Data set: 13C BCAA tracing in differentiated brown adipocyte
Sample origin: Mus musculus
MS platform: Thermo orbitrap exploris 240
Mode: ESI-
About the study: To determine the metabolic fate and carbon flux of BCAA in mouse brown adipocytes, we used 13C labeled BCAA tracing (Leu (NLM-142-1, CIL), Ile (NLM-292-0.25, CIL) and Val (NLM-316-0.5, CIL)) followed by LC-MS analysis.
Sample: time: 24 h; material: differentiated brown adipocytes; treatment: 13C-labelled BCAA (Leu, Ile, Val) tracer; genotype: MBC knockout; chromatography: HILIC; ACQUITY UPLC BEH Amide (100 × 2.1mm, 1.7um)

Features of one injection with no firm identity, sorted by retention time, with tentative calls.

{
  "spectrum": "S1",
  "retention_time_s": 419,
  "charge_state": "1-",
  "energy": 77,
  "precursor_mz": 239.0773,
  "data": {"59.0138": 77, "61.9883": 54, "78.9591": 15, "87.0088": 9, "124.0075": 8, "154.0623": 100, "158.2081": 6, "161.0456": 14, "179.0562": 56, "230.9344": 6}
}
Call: The ion is C8H15O8-.

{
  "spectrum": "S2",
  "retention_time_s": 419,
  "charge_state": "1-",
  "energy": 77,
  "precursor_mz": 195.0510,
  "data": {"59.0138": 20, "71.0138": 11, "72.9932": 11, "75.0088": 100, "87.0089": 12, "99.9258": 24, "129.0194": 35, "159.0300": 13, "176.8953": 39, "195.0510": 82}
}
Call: Likely Gluconic acid, O=C(O)C(O)C(O)C(O)C(O)CO or a close isomer (C6H12O7, [M-H]-). Estimated probability 0.88.
Peak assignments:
  m/z 59.0138 C2H3O2-
  m/z 71.0138 C3H3O2-
  m/z 72.9932 C2HO3-
  m/z 75.0088 C2H3O3-
  m/z 87.0089 C3H3O3-
  m/z 129.0194 C5H5O4- (CH6O3 lost)
  m/z 159.0300 C6H7O5- (2 H2O lost)
  m/z 195.0510 C6H11O7- (precursor)
Structure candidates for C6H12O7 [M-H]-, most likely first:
  Gluconic acid, O=C(O)C(O)C(O)C(O)C(O)CO (88%)
  other (12%)

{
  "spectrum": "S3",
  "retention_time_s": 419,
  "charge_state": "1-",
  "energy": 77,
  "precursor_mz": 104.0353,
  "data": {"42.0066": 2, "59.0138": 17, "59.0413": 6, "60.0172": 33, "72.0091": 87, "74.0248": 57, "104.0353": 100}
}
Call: [M-H]- of C3H7NO3, probably SERINE, NC(CO)C(=O)O. Estimated probability 0.88.
Peak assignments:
  m/z 59.0138 C2H3O2- acetate or sugar cross-ring ion
  m/z 72.0091 C2H2NO2- (CH4O lost)
  m/z 74.0248 C2H4NO2- glycinate
  m/z 104.0353 C3H6NO3- (precursor)
Structure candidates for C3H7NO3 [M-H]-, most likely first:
  SERINE, NC(CO)C(=O)O (88%)
  other (12%)

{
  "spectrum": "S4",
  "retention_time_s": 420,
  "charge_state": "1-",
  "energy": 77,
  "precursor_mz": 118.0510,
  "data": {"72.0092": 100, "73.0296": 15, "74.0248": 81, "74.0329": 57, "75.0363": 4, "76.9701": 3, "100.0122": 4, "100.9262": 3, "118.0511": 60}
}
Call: [M-H]- of C4H9NO3, probably threonine, CC(O)C(N)C(=O)O. Estimated probability 0.86.
Peak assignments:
  m/z 72.0092 C2H2NO2- (C2H6O lost)
  m/z 73.0296 C3H5O2- (CH3NO lost)
  m/z 74.0248 C2H4NO2- glycinate
  m/z 118.0511 C4H8NO3- (precursor)
Structure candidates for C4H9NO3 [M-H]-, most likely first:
  threonine, CC(O)C(N)C(=O)O (86%)
  2,3-dihydroxybutanamide, CC(O)C(O)C(N)=O (6%)
  other (8%)

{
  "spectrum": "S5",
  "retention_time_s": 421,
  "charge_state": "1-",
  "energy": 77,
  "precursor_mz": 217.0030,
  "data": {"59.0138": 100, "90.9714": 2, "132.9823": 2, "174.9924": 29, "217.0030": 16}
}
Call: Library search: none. Candidate ion formulas, none certain: C4H11O6P2- (51% of fragment height). Losses from the precursor: C2H2O to 174.9924. Small ions: 59.0138 C2H3O2-.

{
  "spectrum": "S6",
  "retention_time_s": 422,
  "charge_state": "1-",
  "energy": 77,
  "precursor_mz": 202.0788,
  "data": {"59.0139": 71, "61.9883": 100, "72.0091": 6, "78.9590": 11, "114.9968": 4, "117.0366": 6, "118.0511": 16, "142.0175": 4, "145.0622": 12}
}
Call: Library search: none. No formula scored well.

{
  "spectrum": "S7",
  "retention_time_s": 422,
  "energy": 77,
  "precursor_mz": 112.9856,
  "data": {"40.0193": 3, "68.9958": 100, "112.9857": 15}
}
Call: [M-H]- of C2HF3O2, probably Trifluoroacetic acid, O=C(O)C(F)(F)F. Estimated probability 0.82.
Peak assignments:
  m/z 68.9958 CF3- (CO2 lost)
  m/z 112.9857 C2F3O2- (precursor)
Structure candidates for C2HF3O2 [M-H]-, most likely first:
  Trifluoroacetic acid, O=C(O)C(F)(F)F (82%)
  other (18%)

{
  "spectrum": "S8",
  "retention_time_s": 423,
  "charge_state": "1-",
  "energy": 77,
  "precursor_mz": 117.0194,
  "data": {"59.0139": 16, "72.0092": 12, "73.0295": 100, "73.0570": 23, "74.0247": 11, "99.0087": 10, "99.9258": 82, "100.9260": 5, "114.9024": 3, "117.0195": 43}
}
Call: The ion is C4H5O4-. The spectrum may be mixed.

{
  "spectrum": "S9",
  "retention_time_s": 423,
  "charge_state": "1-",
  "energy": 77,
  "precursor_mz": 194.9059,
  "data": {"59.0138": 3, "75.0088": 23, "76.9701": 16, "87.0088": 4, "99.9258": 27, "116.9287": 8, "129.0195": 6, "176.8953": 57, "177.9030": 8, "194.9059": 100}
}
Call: Reads as inorganic or metal-containing ion. Estimated probability 0.80.

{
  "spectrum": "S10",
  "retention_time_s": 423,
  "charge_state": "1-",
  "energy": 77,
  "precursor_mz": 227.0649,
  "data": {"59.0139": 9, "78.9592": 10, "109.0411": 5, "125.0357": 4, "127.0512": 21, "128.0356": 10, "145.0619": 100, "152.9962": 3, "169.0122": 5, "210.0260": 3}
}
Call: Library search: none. No formula scored well. Small ions: 145.0619 C5H9N2O3-, 128.0356 C5H6NO3-, 127.0512 C5H7N2O2-, 59.0139 C2H3O2-.

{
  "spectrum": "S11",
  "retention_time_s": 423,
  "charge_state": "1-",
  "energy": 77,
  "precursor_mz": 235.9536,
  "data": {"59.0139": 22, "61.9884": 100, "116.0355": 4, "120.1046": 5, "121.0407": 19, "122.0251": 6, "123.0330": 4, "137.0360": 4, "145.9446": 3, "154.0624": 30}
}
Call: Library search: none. No formula scored well.

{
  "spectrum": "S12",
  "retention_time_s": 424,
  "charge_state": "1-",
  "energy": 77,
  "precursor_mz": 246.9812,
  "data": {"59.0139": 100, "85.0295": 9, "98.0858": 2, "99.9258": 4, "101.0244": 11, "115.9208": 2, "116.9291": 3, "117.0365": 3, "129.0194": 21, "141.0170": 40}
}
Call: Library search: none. No formula scored well.

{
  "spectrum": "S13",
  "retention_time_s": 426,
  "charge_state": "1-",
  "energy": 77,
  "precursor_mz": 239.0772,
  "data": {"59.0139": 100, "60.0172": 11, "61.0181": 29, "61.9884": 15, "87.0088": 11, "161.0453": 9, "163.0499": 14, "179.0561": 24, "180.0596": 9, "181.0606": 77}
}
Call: The ion is C8H15O8-. Much of the strong signal is not assigned to this ion.

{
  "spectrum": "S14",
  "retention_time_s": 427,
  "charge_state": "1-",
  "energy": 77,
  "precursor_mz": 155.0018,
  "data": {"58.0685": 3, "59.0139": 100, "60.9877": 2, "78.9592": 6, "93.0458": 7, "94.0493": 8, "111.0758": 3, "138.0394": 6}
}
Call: Reads as inorganic or metal-containing ion. A better scan would help confirm this. Estimated probability 0.78.

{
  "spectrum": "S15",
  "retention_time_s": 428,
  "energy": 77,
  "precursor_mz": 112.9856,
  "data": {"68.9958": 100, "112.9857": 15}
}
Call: [M-H]- of C2HF3O2, probably Trifluoroacetic acid, O=C(O)C(F)(F)F. Estimated probability 0.82.
Peak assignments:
  m/z 68.9958 CF3- (CO2 lost)
  m/z 112.9857 C2F3O2- (precursor)
Structure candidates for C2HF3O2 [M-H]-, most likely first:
  Trifluoroacetic acid, O=C(O)C(F)(F)F (82%)
  other (18%)
